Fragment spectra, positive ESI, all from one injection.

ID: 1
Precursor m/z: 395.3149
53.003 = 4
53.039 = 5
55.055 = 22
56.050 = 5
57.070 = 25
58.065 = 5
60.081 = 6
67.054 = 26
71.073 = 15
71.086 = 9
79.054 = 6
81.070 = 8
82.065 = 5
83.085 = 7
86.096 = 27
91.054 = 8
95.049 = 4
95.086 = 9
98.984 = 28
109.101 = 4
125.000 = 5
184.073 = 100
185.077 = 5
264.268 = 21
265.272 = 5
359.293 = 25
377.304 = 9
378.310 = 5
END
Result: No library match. No formula scored well. Losses from the precursor: 2 H2O to 359.293. Small ions: 95.086 C7H11+, 91.054 C7H7+, 86.096 C5H12N+, 83.085 C6H11+, 82.065 C5H8N+, 81.070 C6H9+, 79.054 C6H7+, 71.086 C5H11+, 67.054 C5H7+, 60.081 C3H10N+, 58.065 C3H8N+, 57.070 C4H9+, 56.050 C3H6N+, 55.055 C4H7+, 53.039 C4H5+. Retention time: 882 s.

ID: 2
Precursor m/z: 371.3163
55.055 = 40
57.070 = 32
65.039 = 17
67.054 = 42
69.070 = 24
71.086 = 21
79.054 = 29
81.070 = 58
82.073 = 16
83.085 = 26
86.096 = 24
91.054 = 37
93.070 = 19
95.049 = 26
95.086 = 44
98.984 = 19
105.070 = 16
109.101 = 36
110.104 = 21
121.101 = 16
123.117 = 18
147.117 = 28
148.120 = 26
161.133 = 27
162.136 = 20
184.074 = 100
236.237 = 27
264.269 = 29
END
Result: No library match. Ranked ion formulas (unconfirmed): C23H39N4+, score 0.25. Small ions: 161.133 C12H17+, 147.117 C11H15+, 123.117 C9H15+, 121.101 C9H13+, 109.101 C8H13+, 105.070 C8H9+, 95.086 C7H11+, 95.049 C6H7O+, 93.070 C7H9+, 91.054 C7H7+, 86.096 C5H12N+, 83.085 C6H11+, 81.070 C6H9+, 79.054 C6H7+, 71.086 C5H11+, 69.070 C5H9+, 67.054 C5H7+, 65.039 C5H5+, 57.070 C4H9+, 55.055 C4H7+. Retention time: 915 s.

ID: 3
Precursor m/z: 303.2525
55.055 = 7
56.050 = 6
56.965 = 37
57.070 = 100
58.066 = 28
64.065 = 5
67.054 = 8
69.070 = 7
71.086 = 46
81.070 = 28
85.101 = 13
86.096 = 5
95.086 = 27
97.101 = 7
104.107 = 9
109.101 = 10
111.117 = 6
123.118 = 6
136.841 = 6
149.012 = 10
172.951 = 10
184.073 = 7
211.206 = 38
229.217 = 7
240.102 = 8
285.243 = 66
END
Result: Tentatively the lipid MG 14:0 (C17H34O4, [M+H]+). Retention time: 852 s.
Fragment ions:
  285.243 C17H33O3+ loss of H2O
  229.217 C14H29O2+ loss of C3H6O2
  211.206 C14H27O+ loss of C3H8O3
  111.117 C8H15+
  109.101 C8H13+
  97.101 C7H13+
  95.086 C7H11+
  85.101 C6H13+
  81.070 C6H9+
  71.086 C5H11+
  69.070 C5H9+
  67.054 C5H7+
  57.070 C4H9+
  55.055 C4H7+

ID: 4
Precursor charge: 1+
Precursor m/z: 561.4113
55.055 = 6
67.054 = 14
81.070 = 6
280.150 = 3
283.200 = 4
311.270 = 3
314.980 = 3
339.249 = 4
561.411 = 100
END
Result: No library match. No formula scored well. Small ions: 81.070 C6H9+, 67.054 C5H7+, 55.055 C4H7+. Retention time: 929 s.

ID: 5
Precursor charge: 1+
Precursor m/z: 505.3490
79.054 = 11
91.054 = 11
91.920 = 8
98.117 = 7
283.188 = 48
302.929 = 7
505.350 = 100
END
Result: Ion formula probably C28H50NaO6+. Retention time: 832 s.
Fragment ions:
  505.350 C28H50NaO6+ (precursor)
  283.188 C14H28NaO4+
  91.054 C7H7+
  79.054 C6H7+

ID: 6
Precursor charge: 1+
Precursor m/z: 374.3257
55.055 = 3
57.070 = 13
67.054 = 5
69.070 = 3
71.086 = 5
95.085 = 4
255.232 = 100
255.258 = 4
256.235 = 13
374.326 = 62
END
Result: [M]+ of C21H44NO4; a weak lead is bis(2-hydroxyethyl)-methyl-(2-tetradecanoyloxyethyl)azanium, CCCCCCCCCCCCCC(=O)OCC[N+](C)(CCO)CCO or something close to it. Retention time: 813 s.
Chance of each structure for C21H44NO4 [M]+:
  bis(2-hydroxyethyl)-methyl-(2-tetradecanoyloxyethyl)azanium, CCCCCCCCCCCCCC(=O)OCC[N+](C)(CCO)CCO, p=0.59
  not listed, p=0.41
Fragment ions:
  374.326 C21H44NO4+ (precursor)
  255.232 C16H31O2+
  71.086 C5H11+
  67.054 C5H7+
  57.070 C4H9+

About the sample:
Sample origin: Homo sapiens
Mass spectrometer: Q Exactive
Clinical group: first episode psychosis
Material: plasma
Study: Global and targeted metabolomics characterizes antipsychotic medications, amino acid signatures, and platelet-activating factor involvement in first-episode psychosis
